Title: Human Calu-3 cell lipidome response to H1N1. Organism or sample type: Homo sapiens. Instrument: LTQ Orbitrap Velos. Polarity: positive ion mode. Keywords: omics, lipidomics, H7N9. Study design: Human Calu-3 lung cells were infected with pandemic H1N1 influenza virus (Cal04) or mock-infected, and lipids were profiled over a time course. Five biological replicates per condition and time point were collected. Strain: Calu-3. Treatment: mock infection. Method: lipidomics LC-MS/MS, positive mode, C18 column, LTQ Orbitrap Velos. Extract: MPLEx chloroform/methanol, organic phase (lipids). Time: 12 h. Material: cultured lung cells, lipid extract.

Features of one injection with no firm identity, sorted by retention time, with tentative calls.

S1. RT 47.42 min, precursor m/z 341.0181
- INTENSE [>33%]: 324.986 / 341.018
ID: Tentative formulas, best first: C14H14ClN2O2S2+, score 0.48.

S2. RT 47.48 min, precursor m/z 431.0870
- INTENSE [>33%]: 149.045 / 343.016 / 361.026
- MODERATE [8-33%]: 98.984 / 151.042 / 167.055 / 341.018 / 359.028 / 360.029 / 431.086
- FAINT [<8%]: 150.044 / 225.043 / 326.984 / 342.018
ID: Likely metal adduct ion.

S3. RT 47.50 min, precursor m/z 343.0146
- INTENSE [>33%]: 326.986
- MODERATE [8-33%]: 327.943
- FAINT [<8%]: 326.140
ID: Likely inorganic or metal-containing ion.

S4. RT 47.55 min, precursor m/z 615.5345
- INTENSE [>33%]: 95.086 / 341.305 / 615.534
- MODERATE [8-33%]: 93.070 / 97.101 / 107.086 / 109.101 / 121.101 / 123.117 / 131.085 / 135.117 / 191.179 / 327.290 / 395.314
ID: Ion formula probably C40H71O4+. Likely class: Glycerolipids.
Assigned peaks: 615.534 C40H71O4+ (precursor); 395.314 C24H43O4+; 341.305 C21H41O3+; 327.290 C20H39O3+; 191.179 C14H23+; 135.117 C10H15+; 131.085 C10H11+; 123.117 C9H15+; 121.101 C9H13+; 109.101 C8H13+; 107.086 C8H11+; 97.101 C7H13+; 95.086 C7H11+; 93.070 C7H9+

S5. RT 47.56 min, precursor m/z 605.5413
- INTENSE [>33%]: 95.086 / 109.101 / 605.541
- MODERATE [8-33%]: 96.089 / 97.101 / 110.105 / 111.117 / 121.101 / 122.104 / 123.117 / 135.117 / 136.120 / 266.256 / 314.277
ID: Small ions: 135.117 C10H15+, 123.117 C9H15+, 121.101 C9H13+, 111.117 C8H15+, 109.101 C8H13+, 97.101 C7H13+, 95.086 C7H11+.

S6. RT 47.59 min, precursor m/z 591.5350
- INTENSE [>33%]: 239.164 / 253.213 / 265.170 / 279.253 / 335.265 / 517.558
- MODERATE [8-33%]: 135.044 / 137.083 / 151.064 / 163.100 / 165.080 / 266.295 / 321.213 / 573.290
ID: Ion formula C38H71O4+; adduct and structure open. This scan alone may not settle the call.

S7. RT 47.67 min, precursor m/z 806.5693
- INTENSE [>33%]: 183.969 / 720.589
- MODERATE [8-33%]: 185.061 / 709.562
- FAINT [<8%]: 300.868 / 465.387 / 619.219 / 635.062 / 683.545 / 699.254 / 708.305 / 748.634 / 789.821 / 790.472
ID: Ion formula probably C46H81NO8P+. Much of the strong signal is not assigned to this ion.

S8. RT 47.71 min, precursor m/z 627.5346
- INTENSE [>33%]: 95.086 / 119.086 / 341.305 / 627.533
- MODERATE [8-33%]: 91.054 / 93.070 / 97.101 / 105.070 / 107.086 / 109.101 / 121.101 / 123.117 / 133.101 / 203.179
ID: Ion formula probably C41H71O4+.
Assigned peaks: 627.533 C41H71O4+ (precursor); 341.305 C21H41O3+; 203.179 C15H23+; 133.101 C10H13+; 123.117 C9H15+; 121.101 C9H13+; 119.086 C9H11+; 109.101 C8H13+; 107.086 C8H11+; 105.070 C8H9+; 97.101 C7H13+; 95.086 C7H11+; 93.070 C7H9+; 91.054 C7H7+

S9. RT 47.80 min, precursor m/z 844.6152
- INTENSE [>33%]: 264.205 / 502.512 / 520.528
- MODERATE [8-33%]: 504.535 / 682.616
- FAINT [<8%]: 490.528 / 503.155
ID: Ion formula C46H86NO12+; adduct and structure open. This scan alone may not settle the call.

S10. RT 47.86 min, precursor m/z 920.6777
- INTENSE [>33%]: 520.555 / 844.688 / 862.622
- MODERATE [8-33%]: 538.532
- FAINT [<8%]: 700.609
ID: Likely formula C48H90N2O13 ([M+NH4]+, ion C48H94N3O13+). This scan alone may not settle the call.
Assigned peaks: 862.622 C46H88NO13+ (C2H6N2 lost); 538.532 C33H68N3O2+; 520.555 C34H70N3+

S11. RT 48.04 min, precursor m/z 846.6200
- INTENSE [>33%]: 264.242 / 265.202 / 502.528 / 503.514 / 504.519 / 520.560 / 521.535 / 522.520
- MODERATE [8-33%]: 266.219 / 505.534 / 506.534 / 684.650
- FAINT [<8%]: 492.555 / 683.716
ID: Ion formula probably C46H86NO12+. The selected precursor is its M+2 isotope peak.

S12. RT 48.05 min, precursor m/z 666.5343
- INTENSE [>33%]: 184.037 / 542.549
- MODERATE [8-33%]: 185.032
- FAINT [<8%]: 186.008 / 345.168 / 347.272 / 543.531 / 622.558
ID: Tentatively the lipid PC O-28:0 (C36H74NO7P, [M+H]+). The selected precursor is its M+2 isotope peak.

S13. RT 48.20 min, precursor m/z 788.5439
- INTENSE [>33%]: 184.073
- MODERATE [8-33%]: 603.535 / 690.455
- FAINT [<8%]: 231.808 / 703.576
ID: Ion formula probably C42H79NO10P+. Likely class: Glycerophospholipids.
Assigned peaks: 603.535 C39H71O4+; 184.073 C5H15NO4P+

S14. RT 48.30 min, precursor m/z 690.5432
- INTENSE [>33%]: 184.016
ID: Ion formula probably C38H77NO7P+. This scan alone may not settle the call.
Assigned peaks: 184.016 C7H7NO3P+

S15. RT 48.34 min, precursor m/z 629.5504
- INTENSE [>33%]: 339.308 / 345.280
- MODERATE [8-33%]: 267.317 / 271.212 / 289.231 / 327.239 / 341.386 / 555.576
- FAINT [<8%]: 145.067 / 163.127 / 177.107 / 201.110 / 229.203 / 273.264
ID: Ion formula probably C41H73O4+.

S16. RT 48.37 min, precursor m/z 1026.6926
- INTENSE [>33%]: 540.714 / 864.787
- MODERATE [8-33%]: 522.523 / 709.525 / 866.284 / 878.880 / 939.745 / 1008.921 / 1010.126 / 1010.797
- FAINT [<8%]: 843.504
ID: Ion formula probably C52H100NO18+. This scan alone may not settle the call. Much of the strong signal is not assigned to this ion.

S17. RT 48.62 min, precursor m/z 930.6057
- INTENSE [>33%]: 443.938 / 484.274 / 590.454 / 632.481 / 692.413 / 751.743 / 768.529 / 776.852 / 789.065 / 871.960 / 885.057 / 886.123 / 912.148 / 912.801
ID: Ion formula probably C49H89NO13P+.

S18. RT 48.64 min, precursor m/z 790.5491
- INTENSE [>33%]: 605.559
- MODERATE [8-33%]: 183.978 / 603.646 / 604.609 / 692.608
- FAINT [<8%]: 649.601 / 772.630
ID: Ion formula probably C42H79NO10P+. The selected precursor is its M+2 isotope peak.

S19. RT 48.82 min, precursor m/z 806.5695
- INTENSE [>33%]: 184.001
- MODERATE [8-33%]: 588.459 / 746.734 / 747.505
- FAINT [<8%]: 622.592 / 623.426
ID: Likely formula C46H80NO8P ([M+H]+, ion C46H81NO8P+).
Assigned peaks: 184.001 C3H7NO6P+

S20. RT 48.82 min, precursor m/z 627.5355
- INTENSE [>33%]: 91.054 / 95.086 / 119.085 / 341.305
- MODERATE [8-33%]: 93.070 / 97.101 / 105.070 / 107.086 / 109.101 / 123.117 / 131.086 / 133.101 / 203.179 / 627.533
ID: Ion formula probably C41H71O4+.
Assigned peaks: 627.533 C41H71O4+ (precursor); 341.305 C21H41O3+; 203.179 C15H23+; 133.101 C10H13+; 131.086 C10H11+; 123.117 C9H15+; 119.085 C9H11+; 109.101 C8H13+; 107.086 C8H11+; 105.070 C8H9+; 97.101 C7H13+; 95.086 C7H11+; 93.070 C7H9+; 91.054 C7H7+

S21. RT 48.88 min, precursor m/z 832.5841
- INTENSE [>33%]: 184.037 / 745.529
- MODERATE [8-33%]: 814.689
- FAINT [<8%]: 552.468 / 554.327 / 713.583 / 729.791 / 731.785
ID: Tentatively the lipid PC 40:7 (C48H82NO8P, [M+H]+).
Assigned peaks: 554.327 C29H49NO7P+; 184.037 C4H11NO5P+

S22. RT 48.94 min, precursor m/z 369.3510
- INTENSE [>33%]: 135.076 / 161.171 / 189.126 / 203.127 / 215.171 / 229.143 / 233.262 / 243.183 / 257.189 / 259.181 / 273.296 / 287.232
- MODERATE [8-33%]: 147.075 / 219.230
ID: Ion formula C27H45+; adduct and structure open. This scan alone may not settle the call. Much of the strong signal is not assigned to this ion.

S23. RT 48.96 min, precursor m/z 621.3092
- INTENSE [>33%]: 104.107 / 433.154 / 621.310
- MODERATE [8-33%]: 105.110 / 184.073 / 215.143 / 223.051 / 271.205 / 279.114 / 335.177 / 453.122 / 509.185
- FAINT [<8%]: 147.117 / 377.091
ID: Likely formula C33H50O7P2 ([M+H]+, ion C33H51O7P2+).
Assigned peaks: 621.310 C33H51O7P2+ (precursor); 509.185 C25H35O7P2+; 453.122 C21H27O7P2+; 433.154 C19H31O7P2+; 377.091 C15H23O7P2+; 335.177 C19H28O3P+; 279.114 C15H20O3P+; 271.205 C19H27O+; 223.051 C11H12O3P+; 215.143 C15H19O+; 184.073 C9H12O4+•; 147.117 C11H15+

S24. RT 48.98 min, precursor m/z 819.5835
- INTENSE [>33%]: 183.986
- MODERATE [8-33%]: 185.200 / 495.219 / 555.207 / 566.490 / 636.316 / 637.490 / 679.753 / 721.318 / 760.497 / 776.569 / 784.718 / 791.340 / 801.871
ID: Ion formula probably C43H84N2O10P+. Another ion of the same compound would help confirm this.

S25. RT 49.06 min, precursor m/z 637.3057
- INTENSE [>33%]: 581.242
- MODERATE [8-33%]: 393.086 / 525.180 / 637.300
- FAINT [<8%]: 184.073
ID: Tentative formulas, best first: C29H49O15+, score 0.84. The first would be C29H48O15 as [M+H]+. If C29H49O15+: main product ions: 581.242 C25H41O15+, 525.180 C21H33O15+, 393.086 C11H21O15+. Neutral losses: C4H8 to 581.242.

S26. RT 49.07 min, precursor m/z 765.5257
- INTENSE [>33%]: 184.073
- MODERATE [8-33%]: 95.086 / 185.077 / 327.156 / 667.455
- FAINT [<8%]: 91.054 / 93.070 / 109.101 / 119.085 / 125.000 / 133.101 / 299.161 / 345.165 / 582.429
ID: Ion formula C43H75NO8P+; adduct and structure open. Likely class: Glycerophospholipids. The selected precursor is its M+1 isotope peak.

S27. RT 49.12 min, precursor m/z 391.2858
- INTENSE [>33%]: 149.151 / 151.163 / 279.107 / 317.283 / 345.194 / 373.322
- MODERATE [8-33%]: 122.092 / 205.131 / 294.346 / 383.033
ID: Ion formula probably C24H39O4+. This scan alone may not settle the call. Much of the strong signal is not assigned to this ion.

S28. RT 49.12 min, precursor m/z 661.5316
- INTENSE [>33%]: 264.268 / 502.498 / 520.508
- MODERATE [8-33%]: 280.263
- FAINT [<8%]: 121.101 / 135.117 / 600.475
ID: Likely the lipid PE-Cer 34:1;O2 (C36H73N2O6P, [M+H]+).
Assigned peaks: 520.508 C34H66NO2+; 502.498 C34H64NO+; 280.263 C18H34NO+; 264.268 C18H34N+

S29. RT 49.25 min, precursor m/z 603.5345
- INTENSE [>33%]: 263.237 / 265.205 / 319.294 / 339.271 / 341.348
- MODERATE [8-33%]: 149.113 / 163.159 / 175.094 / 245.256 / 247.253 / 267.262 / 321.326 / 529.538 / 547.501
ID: Ion formula probably C39H71O4+.
